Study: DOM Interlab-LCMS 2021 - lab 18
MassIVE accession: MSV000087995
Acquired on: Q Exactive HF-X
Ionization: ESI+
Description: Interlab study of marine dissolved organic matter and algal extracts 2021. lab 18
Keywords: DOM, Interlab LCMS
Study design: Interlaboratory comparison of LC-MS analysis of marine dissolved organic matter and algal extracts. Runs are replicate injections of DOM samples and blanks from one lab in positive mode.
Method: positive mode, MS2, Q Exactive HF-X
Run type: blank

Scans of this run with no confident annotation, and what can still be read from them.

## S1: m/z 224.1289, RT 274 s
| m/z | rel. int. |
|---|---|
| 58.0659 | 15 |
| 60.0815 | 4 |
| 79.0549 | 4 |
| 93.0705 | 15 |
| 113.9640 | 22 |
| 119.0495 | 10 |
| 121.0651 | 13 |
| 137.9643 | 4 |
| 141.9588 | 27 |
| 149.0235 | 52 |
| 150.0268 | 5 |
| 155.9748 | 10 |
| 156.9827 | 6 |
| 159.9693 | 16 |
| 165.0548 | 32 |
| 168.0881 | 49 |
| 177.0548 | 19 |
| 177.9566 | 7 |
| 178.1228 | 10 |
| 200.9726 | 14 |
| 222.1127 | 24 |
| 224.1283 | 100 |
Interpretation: Ion formula probably C12H18NO3+. Another ion of the same compound would help confirm this.

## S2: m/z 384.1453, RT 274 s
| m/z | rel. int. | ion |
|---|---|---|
| 58.0659 | 6 | C3H8N+ |
| 86.0606 | 2 | C4H8NO+ |
| 87.0446 | 4 | C4H7O2+ |
| 90.9772 | 5 |  |
| 212.0707 | 2 | C13H10NO2+ loss of C8H12O4 |
| 213.0784 | 3 | C13H11NO2+• |
| 226.0862 | 10 | C14H12NO2+ loss of C7H10O4 |
| 239.0704 | 6 | C15H11O3+ loss of C6H11NO3 |
| 240.1019 | 2 | C15H14NO2+ loss of C6H8O4 |
| 241.1100 | 5 | C15H15NO2+• |
| 254.0810 | 4 |  |
| 255.0885 | 3 |  |
| 268.0969 | 22 | C16H14NO3+ loss of C5H8O3 |
| 269.1003 | 4 |  |
| 281.0807 | 2 |  |
| 282.1129 | 5 | C17H16NO3+ loss of C4H6O3 |
| 283.1204 | 9 | C17H17NO3+• |
| 296.0920 | 12 | C17H14NO4+ loss of C4H8O2 |
| 297.0953 | 3 |  |
| 324.1242 | 3 | C19H18NO4+ loss of C2H4O2 |
| 356.1130 | 6 | C19H18NO6+ loss of C2H4 |
| 384.1443 | 100 | C21H22NO6+ precursor |
Interpretation: Ion formula probably C21H22NO6+. Estimated probability 0.87.

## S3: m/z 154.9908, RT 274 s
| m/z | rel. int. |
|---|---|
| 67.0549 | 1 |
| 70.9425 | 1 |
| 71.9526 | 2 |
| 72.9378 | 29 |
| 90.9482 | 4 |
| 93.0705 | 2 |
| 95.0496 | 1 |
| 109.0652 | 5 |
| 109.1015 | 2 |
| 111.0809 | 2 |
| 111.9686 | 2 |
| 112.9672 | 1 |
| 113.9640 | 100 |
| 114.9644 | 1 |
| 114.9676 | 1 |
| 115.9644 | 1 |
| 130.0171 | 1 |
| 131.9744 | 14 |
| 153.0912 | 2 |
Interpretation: Likely inorganic or metal-containing ion. Estimated probability 0.80.

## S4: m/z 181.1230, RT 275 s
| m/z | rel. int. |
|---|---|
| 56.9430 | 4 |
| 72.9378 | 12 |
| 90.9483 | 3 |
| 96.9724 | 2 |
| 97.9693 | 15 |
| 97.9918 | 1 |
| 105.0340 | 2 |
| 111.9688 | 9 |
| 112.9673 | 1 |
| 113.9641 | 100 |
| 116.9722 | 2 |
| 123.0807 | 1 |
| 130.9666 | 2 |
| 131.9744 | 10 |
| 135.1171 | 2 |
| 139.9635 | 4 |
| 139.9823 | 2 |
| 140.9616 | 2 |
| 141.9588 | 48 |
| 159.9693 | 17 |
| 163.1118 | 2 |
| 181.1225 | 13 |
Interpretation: Likely inorganic or metal-containing ion. Estimated probability 0.80.

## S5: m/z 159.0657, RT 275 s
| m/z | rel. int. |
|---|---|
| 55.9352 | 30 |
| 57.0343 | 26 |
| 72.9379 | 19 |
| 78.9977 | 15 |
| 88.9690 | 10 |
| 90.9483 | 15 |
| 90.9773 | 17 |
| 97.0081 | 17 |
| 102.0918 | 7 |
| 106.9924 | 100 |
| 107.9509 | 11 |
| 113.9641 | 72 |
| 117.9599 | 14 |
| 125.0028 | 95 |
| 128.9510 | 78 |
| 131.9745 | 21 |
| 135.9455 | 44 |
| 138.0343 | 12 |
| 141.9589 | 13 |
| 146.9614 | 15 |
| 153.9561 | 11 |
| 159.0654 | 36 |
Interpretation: Ion formula C7H11O4+; adduct and structure open. Possibly formed in the source. Much of the strong signal is not assigned to this ion.

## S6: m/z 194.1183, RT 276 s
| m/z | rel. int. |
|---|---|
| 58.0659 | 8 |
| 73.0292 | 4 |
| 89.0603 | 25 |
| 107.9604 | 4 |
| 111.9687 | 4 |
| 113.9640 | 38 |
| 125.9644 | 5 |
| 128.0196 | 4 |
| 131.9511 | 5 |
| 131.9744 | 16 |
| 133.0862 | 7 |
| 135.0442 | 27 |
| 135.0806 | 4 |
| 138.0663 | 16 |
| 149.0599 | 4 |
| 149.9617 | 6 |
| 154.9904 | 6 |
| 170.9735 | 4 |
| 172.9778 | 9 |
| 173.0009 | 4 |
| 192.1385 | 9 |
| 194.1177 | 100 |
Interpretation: Ion formula probably C11H16NO2+.

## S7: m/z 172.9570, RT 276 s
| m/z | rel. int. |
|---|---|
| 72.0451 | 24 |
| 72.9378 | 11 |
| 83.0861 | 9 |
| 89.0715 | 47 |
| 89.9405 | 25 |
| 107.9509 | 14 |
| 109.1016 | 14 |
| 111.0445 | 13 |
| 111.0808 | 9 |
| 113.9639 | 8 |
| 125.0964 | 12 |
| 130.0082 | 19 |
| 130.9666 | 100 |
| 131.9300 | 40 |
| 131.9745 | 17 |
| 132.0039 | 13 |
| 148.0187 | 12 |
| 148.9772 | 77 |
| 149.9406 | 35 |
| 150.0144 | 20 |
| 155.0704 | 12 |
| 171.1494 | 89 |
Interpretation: No confident formula. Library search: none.

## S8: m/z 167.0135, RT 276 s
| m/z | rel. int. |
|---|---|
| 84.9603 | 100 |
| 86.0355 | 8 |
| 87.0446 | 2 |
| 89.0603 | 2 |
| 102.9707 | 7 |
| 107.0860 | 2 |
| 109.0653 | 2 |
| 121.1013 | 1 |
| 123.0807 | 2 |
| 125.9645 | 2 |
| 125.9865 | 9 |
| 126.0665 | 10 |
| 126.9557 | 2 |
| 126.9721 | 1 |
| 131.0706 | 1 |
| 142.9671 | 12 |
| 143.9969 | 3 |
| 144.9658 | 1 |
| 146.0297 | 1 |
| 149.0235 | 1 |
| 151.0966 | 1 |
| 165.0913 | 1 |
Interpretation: Likely inorganic or metal-containing ion. Estimated probability 0.80.
